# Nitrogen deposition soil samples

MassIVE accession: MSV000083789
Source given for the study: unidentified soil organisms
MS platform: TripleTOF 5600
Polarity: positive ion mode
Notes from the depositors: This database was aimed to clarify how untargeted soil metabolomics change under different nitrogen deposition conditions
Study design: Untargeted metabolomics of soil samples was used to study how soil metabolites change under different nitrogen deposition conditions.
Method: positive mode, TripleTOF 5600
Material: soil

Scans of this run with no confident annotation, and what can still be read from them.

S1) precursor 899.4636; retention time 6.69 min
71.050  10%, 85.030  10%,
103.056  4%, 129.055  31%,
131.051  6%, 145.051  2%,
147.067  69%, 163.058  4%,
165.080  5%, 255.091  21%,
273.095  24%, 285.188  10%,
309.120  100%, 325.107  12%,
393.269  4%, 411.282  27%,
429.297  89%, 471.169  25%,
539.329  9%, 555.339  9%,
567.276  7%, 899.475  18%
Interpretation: Tentative composition C45H71O18+. Estimated probability 0.70.
Fragment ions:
71.050: C4H7O+
103.056: C8H7+
129.055: C6H9O3+
131.051: C9H7O+
147.067: C6H11O4+
273.095: C12H17O7+
309.120: C12H21O9+
325.107: C19H17O5+
429.297: C27H41O4+
555.339: C26H51O12+
567.276: C29H43O11+
899.475: C45H71O18+ precursor

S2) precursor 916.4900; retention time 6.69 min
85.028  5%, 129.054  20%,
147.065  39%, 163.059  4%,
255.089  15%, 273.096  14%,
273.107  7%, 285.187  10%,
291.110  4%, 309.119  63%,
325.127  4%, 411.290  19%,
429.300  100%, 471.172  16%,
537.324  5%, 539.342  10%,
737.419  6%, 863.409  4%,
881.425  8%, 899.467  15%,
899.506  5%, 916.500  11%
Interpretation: Tentative composition C45H74NO18+. Estimated probability 0.51.
Fragment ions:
85.028: C4H5O2+
129.054: C6H9O3+
147.065: C6H11O4+
273.096: C12H17O7+
285.187: C19H25O2+
309.119: C12H21O9+
325.127: C16H21O7+
411.290: C27H39O3+
429.300: C27H41O4+
537.324: C26H49O11+
899.467: C45H71O18+ (loss of NH3)
916.500: C45H74NO18+ precursor

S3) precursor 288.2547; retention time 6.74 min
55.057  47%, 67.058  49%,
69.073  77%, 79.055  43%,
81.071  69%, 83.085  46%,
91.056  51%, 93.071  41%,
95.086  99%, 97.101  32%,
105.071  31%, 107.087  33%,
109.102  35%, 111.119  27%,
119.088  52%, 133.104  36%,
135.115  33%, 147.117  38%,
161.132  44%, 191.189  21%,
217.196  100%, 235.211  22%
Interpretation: Ion formula C16H34NO3+; adduct and structure open.

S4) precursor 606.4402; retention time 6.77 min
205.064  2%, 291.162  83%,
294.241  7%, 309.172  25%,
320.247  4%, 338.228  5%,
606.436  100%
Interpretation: Candidate ion formulas, none certain: C35H60NO7+ (score 0.14, explains 95%). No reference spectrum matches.

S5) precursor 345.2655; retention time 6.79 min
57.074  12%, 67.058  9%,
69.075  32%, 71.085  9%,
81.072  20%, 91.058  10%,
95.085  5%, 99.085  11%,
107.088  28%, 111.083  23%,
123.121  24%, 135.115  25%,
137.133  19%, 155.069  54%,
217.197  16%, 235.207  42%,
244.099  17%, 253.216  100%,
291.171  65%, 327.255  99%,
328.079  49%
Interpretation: A weak lead: MG 16:1;O, C19H36O5, [M+H]+. Estimated probability 0.51.
Fragment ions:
71.085: C5H11+
95.085: C7H11+
137.133: C10H17+
155.069: C8H11O3+
217.197: C16H25+
235.207: C16H27O+
253.216: C16H29O2+ (loss of C3H8O3)
327.255: C19H35O4+ (loss of H2O)

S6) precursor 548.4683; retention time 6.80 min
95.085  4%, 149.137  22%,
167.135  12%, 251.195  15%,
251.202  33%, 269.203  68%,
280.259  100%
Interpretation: Tentative composition C34H62NO4+. Another ion of the same compound would help confirm this. Much of the strong signal is not assigned to this ion.

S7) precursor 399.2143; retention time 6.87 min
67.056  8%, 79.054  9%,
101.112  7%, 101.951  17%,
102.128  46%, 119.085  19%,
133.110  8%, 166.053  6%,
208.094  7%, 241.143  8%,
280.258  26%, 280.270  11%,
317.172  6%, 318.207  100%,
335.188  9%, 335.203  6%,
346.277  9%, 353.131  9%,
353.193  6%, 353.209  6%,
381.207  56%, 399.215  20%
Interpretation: Fragments with one fitting formula: 102.128 C6H16N+. Formula: undetermined. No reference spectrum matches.

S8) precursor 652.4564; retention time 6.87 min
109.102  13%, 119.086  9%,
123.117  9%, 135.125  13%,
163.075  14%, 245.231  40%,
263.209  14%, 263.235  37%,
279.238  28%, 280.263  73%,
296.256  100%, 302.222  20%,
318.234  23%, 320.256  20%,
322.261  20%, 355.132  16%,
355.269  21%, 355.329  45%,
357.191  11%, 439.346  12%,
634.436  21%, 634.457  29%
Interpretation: Fragments with one fitting formula: 123.117 C9H15+, 109.102 C8H13+. Formula: undetermined. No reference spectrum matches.

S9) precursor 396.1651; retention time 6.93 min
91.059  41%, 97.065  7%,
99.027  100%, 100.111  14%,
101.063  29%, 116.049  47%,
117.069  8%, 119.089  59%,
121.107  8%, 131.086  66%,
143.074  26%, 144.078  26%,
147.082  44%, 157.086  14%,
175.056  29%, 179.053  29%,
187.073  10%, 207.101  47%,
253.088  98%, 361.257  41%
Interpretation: Fragments with one fitting formula: 131.086 C10H11+, 100.111 C6H14N+. Formula: undetermined. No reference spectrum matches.

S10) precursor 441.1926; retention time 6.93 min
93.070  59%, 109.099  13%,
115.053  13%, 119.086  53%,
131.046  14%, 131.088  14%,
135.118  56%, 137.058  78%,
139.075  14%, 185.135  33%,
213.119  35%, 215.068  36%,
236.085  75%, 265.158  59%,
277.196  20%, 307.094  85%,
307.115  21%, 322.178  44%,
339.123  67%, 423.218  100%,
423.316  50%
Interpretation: Tentative composition C25H29O7+. Estimated probability 0.51.
Chance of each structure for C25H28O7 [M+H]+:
COc1cc(C2Oc3c(OC)cc(C=CC=O)cc3C2COC(=O)CC(C)C)ccc1O 0.44
other 0.56
Fragment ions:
93.070: C7H9+
119.086: C9H11+
135.118: C10H15+
139.075: C8H11O2+
265.158: C19H21O+
277.196: C21H25+
307.094: C19H15O4+
307.115: C23H15O+
339.123: C20H19O5+

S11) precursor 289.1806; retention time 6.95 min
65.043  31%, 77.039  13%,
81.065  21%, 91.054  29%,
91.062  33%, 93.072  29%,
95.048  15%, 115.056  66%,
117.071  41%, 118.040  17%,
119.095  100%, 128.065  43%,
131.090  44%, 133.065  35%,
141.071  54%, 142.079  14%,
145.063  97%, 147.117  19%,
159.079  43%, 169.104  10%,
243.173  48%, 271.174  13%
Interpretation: Likely formula C18H24O3 ([M+H]+, ion C18H25O3+).

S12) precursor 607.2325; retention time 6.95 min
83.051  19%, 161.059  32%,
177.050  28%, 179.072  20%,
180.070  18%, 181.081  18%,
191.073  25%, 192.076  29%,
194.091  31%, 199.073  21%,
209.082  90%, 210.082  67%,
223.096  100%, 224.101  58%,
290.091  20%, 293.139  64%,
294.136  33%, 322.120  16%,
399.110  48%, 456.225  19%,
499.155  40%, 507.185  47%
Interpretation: Fragments with one fitting formula: 83.051 C5H7O+. Formula: undetermined. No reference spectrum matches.

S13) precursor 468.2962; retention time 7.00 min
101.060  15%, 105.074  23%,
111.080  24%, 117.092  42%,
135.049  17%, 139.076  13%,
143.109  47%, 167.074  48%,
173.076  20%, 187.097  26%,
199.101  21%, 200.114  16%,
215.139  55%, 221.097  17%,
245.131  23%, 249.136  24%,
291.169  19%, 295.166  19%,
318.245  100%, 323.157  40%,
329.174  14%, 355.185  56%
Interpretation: Tentative composition C25H42NO7+. Another ion of the same compound would help confirm this. Estimated probability 0.64.
Fragment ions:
101.060: C5H9O2+
111.080: C7H11O+
117.092: C6H13O2+
139.076: C8H11O2+
187.097: C9H15O4+
221.097: C16H13O+
245.131: C19H17+
318.245: C20H32NO2+

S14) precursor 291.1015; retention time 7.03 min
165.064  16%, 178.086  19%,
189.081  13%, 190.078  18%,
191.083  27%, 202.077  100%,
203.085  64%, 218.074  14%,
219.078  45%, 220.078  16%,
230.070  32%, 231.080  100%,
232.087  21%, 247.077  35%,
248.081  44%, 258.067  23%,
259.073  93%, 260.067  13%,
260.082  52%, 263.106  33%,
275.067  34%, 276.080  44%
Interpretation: Precursor loses CO to 263.106, C2H4O2 to 231.080. Candidate ion formulas, none certain: C11H19N2O5S+ (score 0.39, explains 100%). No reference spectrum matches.

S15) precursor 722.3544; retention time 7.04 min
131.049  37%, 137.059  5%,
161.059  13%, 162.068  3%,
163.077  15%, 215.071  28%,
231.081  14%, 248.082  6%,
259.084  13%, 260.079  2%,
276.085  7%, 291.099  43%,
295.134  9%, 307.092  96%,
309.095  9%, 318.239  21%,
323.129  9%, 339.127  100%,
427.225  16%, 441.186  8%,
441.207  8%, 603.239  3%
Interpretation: Candidate ion formulas, none certain: C33H57NO14P+ (score 0.22, explains 100%). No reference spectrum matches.

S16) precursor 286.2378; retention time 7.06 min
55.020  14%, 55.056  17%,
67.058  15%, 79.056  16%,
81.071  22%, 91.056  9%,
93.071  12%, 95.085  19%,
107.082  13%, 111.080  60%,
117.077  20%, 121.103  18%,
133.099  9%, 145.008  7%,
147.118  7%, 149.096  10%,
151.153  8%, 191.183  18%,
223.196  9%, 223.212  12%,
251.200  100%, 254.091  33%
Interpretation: Tentative composition C16H32NO3+. Estimated probability 0.61.
Fragment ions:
81.071: C6H9+
91.056: C7H7+
93.071: C7H9+
95.085: C7H11+
111.080: C7H11O+
147.118: C11H15+
149.096: C10H13O+
251.200: C16H27O2+ (loss of H2O + NH3)

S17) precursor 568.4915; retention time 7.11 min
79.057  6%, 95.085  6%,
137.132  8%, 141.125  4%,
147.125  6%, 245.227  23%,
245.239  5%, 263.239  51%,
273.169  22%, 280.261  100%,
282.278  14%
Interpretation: Candidate ion formulas, none certain: C34H66NO5+ (score 0.52, explains 85%). Assuming C34H66NO5+: assigned ions: 282.278 C18H36NO+, 280.261 C18H34NO+, 273.169 C14H25O5+, 263.239 C18H31O+, 245.227 C18H29+, 137.132 C10H17+, 95.085 C7H11+. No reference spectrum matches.

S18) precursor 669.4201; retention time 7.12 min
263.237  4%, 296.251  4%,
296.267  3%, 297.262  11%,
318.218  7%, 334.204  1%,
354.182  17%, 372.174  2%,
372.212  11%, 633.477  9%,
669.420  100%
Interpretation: Tentatively Oxtoxynol-10, CC(C)(C)CC(C)(C)c1ccc(OCCOCCOCCOCCOCCOCCOCCOCCOCCOCCO)cc1 (C34H62O11, [M+Na]+). Another ion of the same compound would help confirm this. Estimated probability 0.52.

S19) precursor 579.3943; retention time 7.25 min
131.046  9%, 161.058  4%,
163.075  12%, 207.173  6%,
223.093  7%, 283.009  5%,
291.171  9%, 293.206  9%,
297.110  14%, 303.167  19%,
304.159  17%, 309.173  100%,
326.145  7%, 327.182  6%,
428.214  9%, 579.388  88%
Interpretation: [M+H]+ of C33H54O8; a weak lead is Timosaponin a1, CC1CCC2(OC1)OC1CC3C4CCC5CC(OC6OC(CO)C(O)C(O)C6O)CCC5(C)C4CCC3(C)C1C2C or something close to it. A better scan would help confirm this. Estimated probability 0.62.
Chance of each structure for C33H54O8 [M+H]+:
Timosaponin a1, CC1CCC2(OC1)OC1CC3C4CCC5CC(OC6OC(CO)C(O)C(O)C6O)CCC5(C)C4CCC3(C)C1C2C 0.17
CC1CCC2(OC1)OC1CC3C4CCC5CC(OC(O)C(O)=C(O)C(O)CCO)CCC5(C)C4CCC3(C)C1C2C 0.03
other 0.80
Fragment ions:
163.075: C10H11O2+
207.173: C14H23O+
297.110: C18H17O4+
309.173: C17H25O5+
327.182: C17H27O6+
579.388: C33H55O8+ precursor

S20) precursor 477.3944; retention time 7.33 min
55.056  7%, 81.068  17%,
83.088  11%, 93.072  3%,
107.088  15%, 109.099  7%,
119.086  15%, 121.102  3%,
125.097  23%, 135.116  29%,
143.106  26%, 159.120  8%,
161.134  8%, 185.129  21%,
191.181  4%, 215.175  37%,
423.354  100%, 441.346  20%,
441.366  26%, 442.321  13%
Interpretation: Ion formula C30H53O4+; adduct and structure open.

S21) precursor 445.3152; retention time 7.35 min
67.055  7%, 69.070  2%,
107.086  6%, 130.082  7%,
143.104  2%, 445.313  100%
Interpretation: Fragments with one fitting formula: 69.070 C5H9+, 67.055 C5H7+. Formula: undetermined. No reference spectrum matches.

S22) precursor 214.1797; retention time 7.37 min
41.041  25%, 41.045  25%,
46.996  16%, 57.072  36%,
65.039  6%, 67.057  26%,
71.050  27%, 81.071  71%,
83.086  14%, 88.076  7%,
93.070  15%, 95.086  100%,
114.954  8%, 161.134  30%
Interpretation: Tentative composition C12H24NO2+. Estimated probability 0.82.
Fragment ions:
65.039: C5H5+
71.050: C4H7O+
81.071: C6H9+
83.086: C6H11+
88.076: C4H10NO+
93.070: C7H9+
95.086: C7H11+
161.134: C12H17+ (loss of 2 H2O + NH3)
